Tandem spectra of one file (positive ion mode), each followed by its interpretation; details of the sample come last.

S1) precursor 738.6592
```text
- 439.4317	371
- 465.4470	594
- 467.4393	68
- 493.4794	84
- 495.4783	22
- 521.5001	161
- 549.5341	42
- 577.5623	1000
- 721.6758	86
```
Ion formula C45H88NO6+; adduct and structure open. This scan alone may not settle the call. Retention time: 25.9 min.

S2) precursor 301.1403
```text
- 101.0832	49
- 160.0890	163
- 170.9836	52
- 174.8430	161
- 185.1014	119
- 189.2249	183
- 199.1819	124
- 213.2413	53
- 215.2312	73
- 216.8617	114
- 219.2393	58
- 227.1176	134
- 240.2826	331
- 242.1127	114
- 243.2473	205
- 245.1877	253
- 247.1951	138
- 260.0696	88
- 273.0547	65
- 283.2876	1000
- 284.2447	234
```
Tentative composition C16H22NaO4+. This scan alone may not settle the call. Retention time: 25.9 min.

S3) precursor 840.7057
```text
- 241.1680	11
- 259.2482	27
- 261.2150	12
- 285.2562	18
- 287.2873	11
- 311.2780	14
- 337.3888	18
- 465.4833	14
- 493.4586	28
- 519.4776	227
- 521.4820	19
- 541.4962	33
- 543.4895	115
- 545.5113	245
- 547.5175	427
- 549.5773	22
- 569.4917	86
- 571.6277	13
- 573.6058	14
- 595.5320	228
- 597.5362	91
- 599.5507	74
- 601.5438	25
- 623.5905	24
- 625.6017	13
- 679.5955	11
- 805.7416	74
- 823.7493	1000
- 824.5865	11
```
Ion formula C53H94NO6+; adduct and structure open. This scan alone may not settle the call. Retention time: 25.9 min.

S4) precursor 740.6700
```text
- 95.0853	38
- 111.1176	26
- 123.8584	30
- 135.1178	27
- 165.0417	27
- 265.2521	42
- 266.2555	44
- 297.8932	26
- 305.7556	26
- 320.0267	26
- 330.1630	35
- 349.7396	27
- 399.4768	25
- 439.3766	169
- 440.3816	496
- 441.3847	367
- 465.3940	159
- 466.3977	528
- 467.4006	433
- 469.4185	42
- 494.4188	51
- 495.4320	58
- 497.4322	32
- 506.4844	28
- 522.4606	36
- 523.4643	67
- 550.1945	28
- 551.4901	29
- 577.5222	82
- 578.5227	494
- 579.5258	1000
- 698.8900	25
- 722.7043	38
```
Tentative composition C45H88NO6+. What was isolated is the M+2 isotope of that ion. Retention time: 26.0 min.

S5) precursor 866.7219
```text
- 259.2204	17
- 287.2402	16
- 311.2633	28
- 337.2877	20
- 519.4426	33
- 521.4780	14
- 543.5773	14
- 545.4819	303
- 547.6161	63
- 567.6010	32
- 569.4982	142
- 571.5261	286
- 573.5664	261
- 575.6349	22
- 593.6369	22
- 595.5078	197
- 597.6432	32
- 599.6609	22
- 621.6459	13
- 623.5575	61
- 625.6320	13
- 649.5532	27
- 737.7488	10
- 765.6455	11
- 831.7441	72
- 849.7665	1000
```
Tentative composition C55H96NO6+. Retention time: 26.0 min.

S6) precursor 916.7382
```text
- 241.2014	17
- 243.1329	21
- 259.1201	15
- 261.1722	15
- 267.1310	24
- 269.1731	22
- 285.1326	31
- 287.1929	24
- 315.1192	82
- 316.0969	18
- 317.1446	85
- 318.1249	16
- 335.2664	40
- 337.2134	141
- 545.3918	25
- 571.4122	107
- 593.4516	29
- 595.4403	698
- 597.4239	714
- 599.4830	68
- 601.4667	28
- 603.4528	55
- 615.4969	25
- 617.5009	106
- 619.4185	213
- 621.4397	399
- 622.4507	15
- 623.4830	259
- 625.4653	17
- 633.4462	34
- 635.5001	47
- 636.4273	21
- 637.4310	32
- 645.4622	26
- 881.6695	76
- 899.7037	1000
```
Tentative composition C59H98NO6+. Retention time: 25.9 min.

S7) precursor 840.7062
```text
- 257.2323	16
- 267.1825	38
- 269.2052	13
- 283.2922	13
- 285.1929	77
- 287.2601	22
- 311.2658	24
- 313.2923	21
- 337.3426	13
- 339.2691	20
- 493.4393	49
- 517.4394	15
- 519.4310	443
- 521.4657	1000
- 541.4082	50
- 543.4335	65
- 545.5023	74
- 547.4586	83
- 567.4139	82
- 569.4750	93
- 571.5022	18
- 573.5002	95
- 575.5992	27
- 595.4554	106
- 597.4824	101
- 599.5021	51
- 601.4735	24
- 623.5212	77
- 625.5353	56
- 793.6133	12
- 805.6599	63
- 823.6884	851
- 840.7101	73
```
Tentative composition C53H94NO6+. Retention time: 26.1 min.

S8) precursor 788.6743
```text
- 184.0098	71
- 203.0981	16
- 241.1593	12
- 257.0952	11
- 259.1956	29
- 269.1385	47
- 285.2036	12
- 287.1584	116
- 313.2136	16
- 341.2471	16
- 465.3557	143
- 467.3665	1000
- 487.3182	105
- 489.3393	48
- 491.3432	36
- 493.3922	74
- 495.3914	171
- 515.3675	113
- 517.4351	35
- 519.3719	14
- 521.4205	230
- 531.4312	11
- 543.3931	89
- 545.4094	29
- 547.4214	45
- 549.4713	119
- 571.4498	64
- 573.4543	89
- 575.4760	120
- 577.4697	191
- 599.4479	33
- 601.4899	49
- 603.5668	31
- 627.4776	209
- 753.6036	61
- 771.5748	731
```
Tentative composition C49H90NO6+. This scan alone may not settle the call. Much of the strong signal is not assigned to this ion. Retention time: 25.9 min.

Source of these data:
Organism: Homo sapiens
Acquired on: LTQ Velos ETD
This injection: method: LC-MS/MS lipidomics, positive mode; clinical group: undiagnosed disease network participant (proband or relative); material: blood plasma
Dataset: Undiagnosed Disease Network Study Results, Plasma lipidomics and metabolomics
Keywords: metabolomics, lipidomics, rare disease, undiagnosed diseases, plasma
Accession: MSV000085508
